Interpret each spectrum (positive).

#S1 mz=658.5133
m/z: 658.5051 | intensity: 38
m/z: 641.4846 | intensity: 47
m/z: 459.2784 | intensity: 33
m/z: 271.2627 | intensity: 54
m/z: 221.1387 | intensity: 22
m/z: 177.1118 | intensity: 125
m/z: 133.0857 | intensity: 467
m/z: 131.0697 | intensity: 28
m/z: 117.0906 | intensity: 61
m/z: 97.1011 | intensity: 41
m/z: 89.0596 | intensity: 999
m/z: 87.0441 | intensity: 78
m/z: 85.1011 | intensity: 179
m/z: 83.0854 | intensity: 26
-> [M+NH4]+ of C33H68O11; a weak lead is C13-Alcohol-10-ethoxylate, CCCCCCCCCCCCCOCCOCCOCCOCCOCCOCCOCCOCCOCCOCCO or something close to it. Class: Organooxygen compounds. Retention time: 409 s.
Peak assignments: 85.1011 C6H13+; 87.0441 C4H7O2+; 89.0596 C4H9O2+; 97.1011 C7H13+; 117.0906 C6H13O2+; 133.0857 C6H13O3+; 177.1118 C8H17O4+; 271.2627 C17H35O2+; 641.4846 C33H69O11+ (loss of NH3); 658.5051 C33H72NO11+ precursor
Chance of each structure for C33H68O11 [M+NH4]+: C13-Alcohol-10-ethoxylate, CCCCCCCCCCCCCOCCOCCOCCOCCOCCOCCOCCOCCOCCOCCO 41%; CC(C)CCCCCCCCCCOCCOCCOCCOCCOCCOCCOCCOCCOCCOCCO 5%; something else 54%

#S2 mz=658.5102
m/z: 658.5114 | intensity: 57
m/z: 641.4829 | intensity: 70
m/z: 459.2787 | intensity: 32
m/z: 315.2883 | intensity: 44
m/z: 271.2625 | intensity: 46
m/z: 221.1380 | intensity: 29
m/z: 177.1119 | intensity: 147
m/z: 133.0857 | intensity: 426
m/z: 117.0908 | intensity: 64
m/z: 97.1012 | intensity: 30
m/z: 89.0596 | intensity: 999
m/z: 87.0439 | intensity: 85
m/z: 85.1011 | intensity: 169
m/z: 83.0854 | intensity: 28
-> [M+NH4]+ of C33H68O11; a weak lead is C13-Alcohol-10-ethoxylate, CCCCCCCCCCCCCOCCOCCOCCOCCOCCOCCOCCOCCOCCOCCO or something close to it. Class: Organooxygen compounds. Retention time: 410 s.
Peak assignments: 85.1011 C6H13+; 87.0439 C4H7O2+; 89.0596 C4H9O2+; 117.0908 C6H13O2+; 133.0857 C6H13O3+; 177.1119 C8H17O4+; 271.2625 C17H35O2+; 315.2883 C19H39O3+; 641.4829 C33H69O11+ (loss of NH3); 658.5114 C33H72NO11+ precursor
Chance of each structure for C33H68O11 [M+NH4]+: C13-Alcohol-10-ethoxylate, CCCCCCCCCCCCCOCCOCCOCCOCCOCCOCCOCCOCCOCCOCCO 41%; CC(C)CCCCCCCCCCOCCOCCOCCOCCOCCOCCOCCOCCOCCOCCO 5%; something else 54%

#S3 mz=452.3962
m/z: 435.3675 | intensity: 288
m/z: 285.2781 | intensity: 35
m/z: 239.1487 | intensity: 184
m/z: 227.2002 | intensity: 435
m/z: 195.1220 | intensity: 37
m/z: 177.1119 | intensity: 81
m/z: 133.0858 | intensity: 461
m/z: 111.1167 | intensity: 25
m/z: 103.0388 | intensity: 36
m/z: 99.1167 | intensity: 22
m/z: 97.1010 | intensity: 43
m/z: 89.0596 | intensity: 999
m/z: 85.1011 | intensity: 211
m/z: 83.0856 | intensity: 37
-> [M+NH4]+ of C24H50O6; probably CCCCCCCCCCCCCCOCCOCCOCCOCCOCCO or a near isomer. Class: Organooxygen compounds. Retention time: 411 s.
Peak assignments: 85.1011 C6H13+; 97.1010 C7H13+; 227.2002 C14H27O2+; 239.1487 C10H23O6+; 435.3675 C24H51O6+ (loss of NH3)
Chance of each structure for C24H50O6 [M+NH4]+: CCCCCCCCCCCCCCOCCOCCOCCOCCOCCO 71%; something else 29%

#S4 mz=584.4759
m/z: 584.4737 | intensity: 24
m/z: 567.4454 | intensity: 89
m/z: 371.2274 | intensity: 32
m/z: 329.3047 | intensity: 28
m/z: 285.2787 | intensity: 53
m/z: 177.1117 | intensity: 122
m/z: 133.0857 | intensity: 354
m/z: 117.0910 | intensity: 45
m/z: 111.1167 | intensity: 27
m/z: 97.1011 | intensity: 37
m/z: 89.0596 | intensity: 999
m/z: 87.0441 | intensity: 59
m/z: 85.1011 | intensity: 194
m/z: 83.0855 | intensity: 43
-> [M+NH4]+ of C30H62O9; a weak lead is CCCCCCCCCCCCCCOCCOCCOCCOCCOCCOCCOCCOCCO or something close to it. Class: Organooxygen compounds. Retention time: 416 s.
Peak assignments: 83.0855 C6H11+; 85.1011 C6H13+; 87.0441 C4H7O2+; 89.0596 C4H9O2+; 117.0910 C6H13O2+; 133.0857 C6H13O3+; 177.1117 C8H17O4+; 285.2787 C18H37O2+; 567.4454 C30H63O9+ (loss of NH3); 584.4737 C30H66NO9+ precursor
Chance of each structure for C30H62O9 [M+NH4]+: CCCCCCCCCCCCCCOCCOCCOCCOCCOCCOCCOCCOCCO 65%; something else 35%

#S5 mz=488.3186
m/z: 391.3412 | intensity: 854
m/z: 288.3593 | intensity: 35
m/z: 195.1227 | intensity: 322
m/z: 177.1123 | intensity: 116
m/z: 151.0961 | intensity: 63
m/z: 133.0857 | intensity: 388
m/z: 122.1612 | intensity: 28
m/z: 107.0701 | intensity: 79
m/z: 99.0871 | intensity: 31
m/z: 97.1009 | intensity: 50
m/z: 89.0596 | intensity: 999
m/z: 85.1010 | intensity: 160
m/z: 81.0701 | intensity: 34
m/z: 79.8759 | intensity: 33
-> Ion formula probably C23H47NNaO8+. This ion alone may not settle the call. Retention time: 409 s.
Peak assignments: 85.1010 C6H13+; 89.0596 C4H9O2+; 97.1009 C7H13+; 107.0701 C4H11O3+; 133.0857 C6H13O3+; 151.0961 C6H15O4+; 177.1123 C8H17O4+; 195.1227 C8H19O5+; 391.3412 C22H47O5+ (loss of CNNaO3)

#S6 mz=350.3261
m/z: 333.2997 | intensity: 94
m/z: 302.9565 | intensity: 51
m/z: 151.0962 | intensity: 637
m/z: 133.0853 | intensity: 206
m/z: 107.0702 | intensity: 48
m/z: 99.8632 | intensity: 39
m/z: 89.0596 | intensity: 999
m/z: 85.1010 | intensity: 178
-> [M+NH4]+ of C19H40O4; a weak lead is 2-[2-(2-tridecoxyethoxy)ethoxy]ethanol, CCCCCCCCCCCCCOCCOCCOCCO or something close to it. Class: Organooxygen compounds. Retention time: 412 s.
Peak assignments: 85.1010 C6H13+; 107.0702 C4H11O3+; 151.0962 C6H15O4+ (loss of C13H29N); 333.2997 C19H41O4+ (loss of NH3)
Chance of each structure for C19H40O4 [M+NH4]+: 2-[2-(2-tridecoxyethoxy)ethoxy]ethanol, CCCCCCCCCCCCCOCCOCCOCCO 56%; 2-[2-[2-(11-methyldodecoxy)ethoxy]ethoxy]ethanol, CC(C)CCCCCCCCCCOCCOCCOCCO 7%; something else 37%

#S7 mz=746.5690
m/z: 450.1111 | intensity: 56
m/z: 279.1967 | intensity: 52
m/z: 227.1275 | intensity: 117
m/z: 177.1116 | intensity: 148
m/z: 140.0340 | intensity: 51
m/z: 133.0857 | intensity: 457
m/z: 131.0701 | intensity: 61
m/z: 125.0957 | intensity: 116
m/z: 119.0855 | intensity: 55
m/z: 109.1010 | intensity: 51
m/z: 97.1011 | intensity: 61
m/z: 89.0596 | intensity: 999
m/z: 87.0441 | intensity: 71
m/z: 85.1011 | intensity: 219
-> Low-mass fragments fit 140.0340 C6H6NO3+, 133.0857 C6H13O3+, 131.0701 C6H11O3+, 119.0855 C9H11+, 109.1010 C8H13+, 97.1011 C7H13+, 89.0596 C4H9O2+, 87.0441 C4H7O2+, 85.1011 C6H13+. Commonly read as 133.0857 (polyethylene glycol unit), 89.0596 (polyethylene glycol unit), though other structures fit. No confident formula. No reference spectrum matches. Retention time: 410 s.

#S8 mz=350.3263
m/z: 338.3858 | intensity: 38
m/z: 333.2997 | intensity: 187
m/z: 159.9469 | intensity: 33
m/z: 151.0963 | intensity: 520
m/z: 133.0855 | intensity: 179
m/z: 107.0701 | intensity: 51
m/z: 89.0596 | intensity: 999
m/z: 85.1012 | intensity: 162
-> [M+NH4]+ of C19H40O4; a weak lead is 2-[2-(2-tridecoxyethoxy)ethoxy]ethanol, CCCCCCCCCCCCCOCCOCCOCCO or something close to it. Class: Organooxygen compounds. Retention time: 419 s.
Peak assignments: 85.1012 C6H13+; 107.0701 C4H11O3+; 151.0963 C6H15O4+ (loss of C13H29N); 333.2997 C19H41O4+ (loss of NH3)
Chance of each structure for C19H40O4 [M+NH4]+: 2-[2-(2-tridecoxyethoxy)ethoxy]ethanol, CCCCCCCCCCCCCOCCOCCOCCO 56%; something else 44%

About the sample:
Source given for the study: Homo sapiens
Mass spectrometer: Q Exactive
Setting: house
Material: surface swab
Extract: ethanol
Dataset: Homechem LCMS data
Keywords: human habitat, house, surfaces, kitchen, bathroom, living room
